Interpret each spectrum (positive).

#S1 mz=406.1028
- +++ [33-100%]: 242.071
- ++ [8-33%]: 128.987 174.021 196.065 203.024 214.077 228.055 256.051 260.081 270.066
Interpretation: No confident formula. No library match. RT = 104 s

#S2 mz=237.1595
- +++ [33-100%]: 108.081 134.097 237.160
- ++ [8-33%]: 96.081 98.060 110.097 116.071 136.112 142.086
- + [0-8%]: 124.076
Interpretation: Tentative composition C13H21N2O2+. RT = 105 s.
Annotated peaks: m/z 96.081 C6H10N+; m/z 98.060 C5H8NO+; m/z 108.081 C7H10N+; m/z 110.097 C7H12N+; m/z 116.071 C5H10NO2+; m/z 124.076 C7H10NO+; m/z 134.097 C9H12N+; m/z 136.112 C9H14N+; m/z 142.086 C7H12NO2+ loss of C6H9N; m/z 237.160 precursor

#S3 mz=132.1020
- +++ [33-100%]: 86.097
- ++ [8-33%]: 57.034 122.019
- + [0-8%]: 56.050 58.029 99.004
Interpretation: Tentatively Leucine, CC(C)CC(N)C(=O)O or a related isomer (C6H13NO2, [M+H]+). RT = 111 s.
Annotated peaks: m/z 56.050 C3H6N+ loss of C3H8O2; m/z 57.034 C3H5O+ loss of C3H9NO; m/z 58.029 C2H4NO+ loss of C4H10O; m/z 86.097 C5H12N+ loss of CH2O2
Candidates for C6H13NO2 [M+H]+, with the chance of each: Leucine, CC(C)CC(N)C(=O)O, p=0.59; other, p=0.41

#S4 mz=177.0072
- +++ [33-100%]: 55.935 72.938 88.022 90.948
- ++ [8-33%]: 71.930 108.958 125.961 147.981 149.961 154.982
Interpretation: Likely inorganic or metal-containing ion. RT = 113 s

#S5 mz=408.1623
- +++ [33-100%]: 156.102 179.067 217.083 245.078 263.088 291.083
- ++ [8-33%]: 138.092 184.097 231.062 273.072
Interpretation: Low-mass fragments fit 138.092 C8H12NO+. Candidate ion formulas, none certain: C16H30N3O5S2+ (score 0.44, explains 80%). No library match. RT = 128 s

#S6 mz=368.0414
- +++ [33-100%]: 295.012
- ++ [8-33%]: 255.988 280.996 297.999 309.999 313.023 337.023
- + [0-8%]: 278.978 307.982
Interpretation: Candidate ion formulas, none certain: C19H14NO3S2+ (score 0.16, explains 73%). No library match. RT = 129 s

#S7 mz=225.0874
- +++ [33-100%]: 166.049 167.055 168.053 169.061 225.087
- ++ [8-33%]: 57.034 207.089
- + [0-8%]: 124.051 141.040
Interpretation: Low-mass fragments fit 169.061 C7H9N2O3+. No confident formula. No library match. RT = 132 s

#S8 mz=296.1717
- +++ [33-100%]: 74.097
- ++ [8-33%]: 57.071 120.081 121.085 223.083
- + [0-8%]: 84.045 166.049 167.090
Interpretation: Low-mass fragments fit 120.081 C8H10N+, 74.097 C4H12N+. No confident formula. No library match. RT = 134 s

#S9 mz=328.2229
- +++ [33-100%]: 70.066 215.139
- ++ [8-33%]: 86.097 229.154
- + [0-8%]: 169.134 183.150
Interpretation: Likely formula C16H29N3O4 ([M+H]+, ion C16H30N3O4+). RT = 134 s.
Annotated peaks: m/z 70.066 C4H8N+; m/z 86.097 C5H12N+; m/z 169.134 C9H17N2O+; m/z 183.150 C10H19N2O+; m/z 215.139 C10H19N2O3+; m/z 229.154 C11H21N2O3+ loss of C5H9NO
Candidates for C16H29N3O4 [M+H]+, with the chance of each: Ile-Pro-Val, CCC(C)C(N)C(=O)N1CCCC1C(=O)NC(C(=O)O)C(C)C, p=0.13; other, p=0.87

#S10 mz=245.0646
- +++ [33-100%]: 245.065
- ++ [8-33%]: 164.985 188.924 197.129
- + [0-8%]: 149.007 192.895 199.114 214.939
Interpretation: Ion formula C9H10N4NaO3+; adduct and structure open. This ion alone may not settle the call. RT = 136 s

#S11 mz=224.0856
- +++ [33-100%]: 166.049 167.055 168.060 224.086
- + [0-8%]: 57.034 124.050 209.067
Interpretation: Tentative composition C9H11N4O3+. The selected precursor is its M+1 isotope peak. RT = 138 s

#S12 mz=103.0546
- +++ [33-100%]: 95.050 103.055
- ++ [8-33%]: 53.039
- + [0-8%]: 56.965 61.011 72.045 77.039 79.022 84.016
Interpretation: Tentative composition C8H7+. This spectrum alone may not be enough to confirm it. RT = 139 s

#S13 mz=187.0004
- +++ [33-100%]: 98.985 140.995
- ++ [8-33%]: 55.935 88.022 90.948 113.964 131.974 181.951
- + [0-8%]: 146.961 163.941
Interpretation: Likely 3-phosphoglyceric acid, O=C(O)C(O)COP(=O)(O)O (C3H7O7P, [M+H]+). RT = 144 s.
Annotated peaks: m/z 98.985 H4O4P+ loss of C3H4O3; m/z 140.995 C2H6O5P+ loss of CH2O2
Candidates for C3H7O7P [M+H]+, with the chance of each: 3-phosphoglyceric acid, O=C(O)C(O)COP(=O)(O)O, p=0.74; 2-phosphoglyceric acid, O=C(O)C(CO)OP(=O)(O)O, p=0.07; other, p=0.19

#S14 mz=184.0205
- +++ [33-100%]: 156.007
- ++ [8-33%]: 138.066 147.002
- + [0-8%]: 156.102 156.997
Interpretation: No confident formula. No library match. RT = 163 s

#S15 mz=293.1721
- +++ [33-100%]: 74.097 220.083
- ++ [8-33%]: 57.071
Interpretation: Low-mass fragments fit 74.097 C4H12N+. No confident formula. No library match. RT = 167 s

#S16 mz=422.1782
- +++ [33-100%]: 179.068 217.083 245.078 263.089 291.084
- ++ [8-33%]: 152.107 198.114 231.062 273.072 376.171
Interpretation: Low-mass fragments fit 152.107 C9H14NO+. No confident formula. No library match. RT = 178 s

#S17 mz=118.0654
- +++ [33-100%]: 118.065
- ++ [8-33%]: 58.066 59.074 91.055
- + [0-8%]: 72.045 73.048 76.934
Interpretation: Ion formula C8H8N+; adduct and structure open. This scan alone may not settle the call. RT = 183 s

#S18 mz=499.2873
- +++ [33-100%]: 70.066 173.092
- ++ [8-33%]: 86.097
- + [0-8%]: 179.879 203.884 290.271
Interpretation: Likely formula C22H38N6O7 ([M+H]+, ion C22H39N6O7+). RT = 196 s.
Annotated peaks: m/z 70.066 C4H8N+; m/z 86.097 C5H12N+; m/z 173.092 C7H13N2O3+
Candidates for C22H38N6O7 [M+H]+, with the chance of each: CC(NC(=O)C(NC(=O)CNC(=O)C(N)C(C)C)C(C)C)C(=O)N1CCCC1C(=O)NCC(=O)O, p=0.43; CCC(C)C(NC(=O)C(NC(=O)C(N)CC(N)=O)C(C)C)C(=O)N1CCCC1C(=O)NCC(=O)O (in silico), p=0.03; other, p=0.54

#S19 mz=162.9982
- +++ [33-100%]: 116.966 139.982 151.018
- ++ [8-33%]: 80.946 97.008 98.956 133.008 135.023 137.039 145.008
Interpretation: No confident formula. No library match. RT = 203 s

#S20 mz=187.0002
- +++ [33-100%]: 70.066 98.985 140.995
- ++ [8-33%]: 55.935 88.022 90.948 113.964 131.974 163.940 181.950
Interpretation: Neutral losses: CH2O2 to 140.995. No confident formula. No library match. RT = 219 s

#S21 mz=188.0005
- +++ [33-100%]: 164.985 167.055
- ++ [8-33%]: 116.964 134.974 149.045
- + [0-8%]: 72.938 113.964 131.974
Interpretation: Likely inorganic or metal-containing ion. RT = 234 s

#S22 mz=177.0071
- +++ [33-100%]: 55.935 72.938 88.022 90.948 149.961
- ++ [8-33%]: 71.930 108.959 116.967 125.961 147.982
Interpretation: Likely inorganic or metal-containing ion. RT = 247 s

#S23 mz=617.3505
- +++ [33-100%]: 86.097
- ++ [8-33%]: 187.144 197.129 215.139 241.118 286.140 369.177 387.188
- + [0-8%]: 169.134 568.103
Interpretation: Low-mass fragments fit 169.134 C9H17N2O+, 86.097 C5H12N+. Commonly read as 86.097 (leucine or isoleucine immonium), though other structures fit. Candidate ion formulas, none certain: C27H49N6O10+ (score 0.24, explains 89%). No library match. RT = 248 s

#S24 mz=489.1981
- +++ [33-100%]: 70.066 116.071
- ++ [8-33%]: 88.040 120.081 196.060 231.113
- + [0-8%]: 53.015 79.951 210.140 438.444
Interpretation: Low-mass fragments fit 120.081 C8H10N+, 116.071 C5H10NO2+, 88.040 C3H6NO2+. Commonly read as 120.081 (phenylalanine immonium), though other structures fit. No confident formula. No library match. RT = 253 s

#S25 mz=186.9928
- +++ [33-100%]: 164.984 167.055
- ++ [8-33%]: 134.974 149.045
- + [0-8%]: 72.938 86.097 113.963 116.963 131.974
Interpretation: Likely inorganic or metal-containing ion. RT = 268 s

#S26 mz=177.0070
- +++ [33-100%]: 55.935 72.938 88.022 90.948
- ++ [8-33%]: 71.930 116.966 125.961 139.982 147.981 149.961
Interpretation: Likely inorganic or metal-containing ion. RT = 310 s

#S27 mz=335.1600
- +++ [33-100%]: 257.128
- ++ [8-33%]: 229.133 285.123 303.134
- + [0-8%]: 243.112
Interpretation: Likely formula C17H22N2O5 ([M+H]+, ion C17H23N2O5+). RT = 339 s.
Annotated peaks: m/z 229.133 C14H17N2O+; m/z 243.112 C14H15N2O2+ loss of C3H8O3; m/z 257.128 C15H17N2O2+ loss of C2H6O3; m/z 285.123 C16H17N2O3+ loss of CH6O2; m/z 303.134 C16H19N2O4+ loss of CH4O

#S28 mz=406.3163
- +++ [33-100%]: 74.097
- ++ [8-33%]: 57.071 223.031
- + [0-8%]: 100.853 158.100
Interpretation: Tentative composition C21H44NO6+. RT = 380 s.
Annotated peaks: m/z 57.071 C4H9+; m/z 74.097 C4H12N+

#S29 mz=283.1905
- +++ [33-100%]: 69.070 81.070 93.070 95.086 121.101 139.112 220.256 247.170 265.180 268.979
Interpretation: Likely formula C16H26O4 ([M+H]+, ion C16H27O4+). RT = 401 s.
Annotated peaks: m/z 69.070 C5H9+; m/z 81.070 C6H9+; m/z 93.070 C7H9+; m/z 95.086 C7H11+; m/z 121.101 C9H13+; m/z 139.112 C9H15O+; m/z 247.170 C16H23O2+ loss of 2 H2O; m/z 265.180 C16H25O3+ loss of H2O
Candidates for C16H26O4 [M+H]+, with the chance of each: C#CCCCCOC(=O)CCCCCCCCC(=O)O (in silico), p=0.14; bis(prop-2-enyl) decanedioate, C=CCOC(=O)CCCCCCCCC(=O)OCC=C, p=0.07; bis[(Z)-hex-2-enyl] butanedioate, CCCC=CCOC(=O)CCC(=O)OCC=CCCC, p=0.06; other, p=0.73

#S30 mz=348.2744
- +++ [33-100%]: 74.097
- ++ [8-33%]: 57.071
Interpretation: Tentative composition C18H38NO5+. RT = 410 s.
Annotated peaks: m/z 57.071 C4H9+; m/z 74.097 C4H12N+

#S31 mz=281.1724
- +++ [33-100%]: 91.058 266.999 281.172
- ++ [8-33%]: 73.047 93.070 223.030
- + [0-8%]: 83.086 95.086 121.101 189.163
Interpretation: Likely siloxane background ion. RT = 482 s

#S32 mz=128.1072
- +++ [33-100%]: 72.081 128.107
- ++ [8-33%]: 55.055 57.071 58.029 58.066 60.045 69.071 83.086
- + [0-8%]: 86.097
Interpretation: Likely formula C7H13NO ([M+H]+, ion C7H14NO+). RT = 489 s.
Annotated peaks: m/z 55.055 C4H7+ loss of C3H7NO; m/z 57.071 C4H9+ loss of C3H5NO; m/z 58.029 C2H4NO+ loss of C5H10; m/z 58.066 C3H8N+ loss of C4H6O; m/z 60.045 C2H6NO+ loss of C5H8; m/z 69.071 C5H9+ loss of C2H5NO; m/z 72.081 C4H10N+ loss of C3H4O; m/z 83.086 C6H11+ loss of CH3NO; m/z 86.097 C5H12N+ loss of C2H2O; m/z 128.107 precursor

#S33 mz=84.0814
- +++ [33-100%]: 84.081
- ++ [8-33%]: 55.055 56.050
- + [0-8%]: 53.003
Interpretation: Tentative composition C5H10N+. RT = 501 s.
Annotated peaks: m/z 55.055 C4H7+ loss of CH3N; m/z 56.050 C3H6N+ loss of C2H4; m/z 84.081 precursor
Candidates for C5H9N [M+H]+, with the chance of each: 2-methyl-1-azabicyclo[1.1.1]pentane, CC1C2CN1C2, p=0.10; 1,2,3,6-Tetrahydropyridine, C1=CCNCC1, p=0.07; 2-Methylbutyronitrile, CCC(C)C#N, p=0.05; other, p=0.78

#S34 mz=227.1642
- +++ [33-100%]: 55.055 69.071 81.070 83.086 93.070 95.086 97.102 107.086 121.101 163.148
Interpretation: Tentatively Brassylic acid, O=C(O)CCCCCCCCCCCC(=O)O or a related isomer (C13H24O4, [M+H-H2O]+). RT = 513 s.
Annotated peaks: m/z 55.055 C4H7+; m/z 69.071 C5H9+; m/z 81.070 C6H9+; m/z 83.086 C6H11+; m/z 93.070 C7H9+; m/z 95.086 C7H11+; m/z 97.102 C7H13+; m/z 107.086 C8H11+; m/z 121.101 C9H13+; m/z 163.148 C12H19+ loss of CH2O2 + H2O
Candidates for C13H24O4 [M+H-H2O]+, with the chance of each: Brassylic acid, O=C(O)CCCCCCCCCCCC(=O)O, p=0.65; other, p=0.35

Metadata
Organism or sample type: Synechococcus elongatus
Instrument: Q Exactive HF
Preparation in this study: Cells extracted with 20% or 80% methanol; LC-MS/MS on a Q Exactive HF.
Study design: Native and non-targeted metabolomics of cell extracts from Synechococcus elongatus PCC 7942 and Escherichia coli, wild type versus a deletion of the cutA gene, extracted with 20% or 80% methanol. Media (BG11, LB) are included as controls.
Genotype: cutA deletion
Strain: PCC 7942
Extract: 20% methanol
Project: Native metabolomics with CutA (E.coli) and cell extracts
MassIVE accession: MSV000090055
